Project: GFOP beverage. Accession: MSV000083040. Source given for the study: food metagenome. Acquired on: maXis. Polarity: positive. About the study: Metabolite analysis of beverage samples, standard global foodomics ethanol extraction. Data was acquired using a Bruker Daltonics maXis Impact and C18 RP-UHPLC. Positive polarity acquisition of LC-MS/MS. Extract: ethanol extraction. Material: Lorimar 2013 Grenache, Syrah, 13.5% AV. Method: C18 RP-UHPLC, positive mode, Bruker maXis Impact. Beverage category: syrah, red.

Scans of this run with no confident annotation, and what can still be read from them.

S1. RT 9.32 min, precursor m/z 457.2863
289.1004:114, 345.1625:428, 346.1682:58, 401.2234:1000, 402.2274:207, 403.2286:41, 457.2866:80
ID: Likely formula C28H41O3P ([M+H]+, ion C28H42O3P+).
Ranked candidates for C28H41O3P [M+H]+: CC(C)(C)c1cc(C(C)(C)C)c2op(O)oc3c(C(C)(C)C)cc(C(C)(C)C)cc3c2c1, p=0.27; none of these, p=0.73
Peaks: m/z 457.2866 C28H42O3P+ precursor; m/z 401.2234 C24H34O3P+; m/z 345.1625 C20H26O3P+; m/z 289.1004 C16H18O3P+

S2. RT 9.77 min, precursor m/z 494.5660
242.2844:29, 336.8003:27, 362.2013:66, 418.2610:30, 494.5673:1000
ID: Ion formula probably C34H72N+.

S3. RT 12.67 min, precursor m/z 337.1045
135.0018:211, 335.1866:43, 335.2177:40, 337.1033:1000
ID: Ion formula probably C18H18NaO5+.

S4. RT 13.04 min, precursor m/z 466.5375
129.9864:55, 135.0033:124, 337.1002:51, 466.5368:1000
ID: Ion formula probably C32H68N+. A better scan would help confirm this.

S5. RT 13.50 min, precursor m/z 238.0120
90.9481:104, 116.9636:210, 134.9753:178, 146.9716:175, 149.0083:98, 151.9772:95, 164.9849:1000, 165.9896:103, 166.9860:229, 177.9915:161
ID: Reads as inorganic or metal-containing ion.

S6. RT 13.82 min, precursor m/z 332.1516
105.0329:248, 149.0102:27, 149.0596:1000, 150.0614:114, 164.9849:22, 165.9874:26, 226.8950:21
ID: Likely Diethylene glycol dibenzoate, O=C(OCCOCCOC(=O)c1ccccc1)c1ccccc1 or a close isomer (C18H18O5, [M+NH4]+). Likely class: Benzene and substituted derivatives.
Ranked candidates for C18H18O5 [M+NH4]+: Diethylene glycol dibenzoate, O=C(OCCOCCOC(=O)c1ccccc1)c1ccccc1, p=0.49; none of these, p=0.51
Peaks: m/z 149.0596 C9H9O2+; m/z 105.0329 C7H5O+
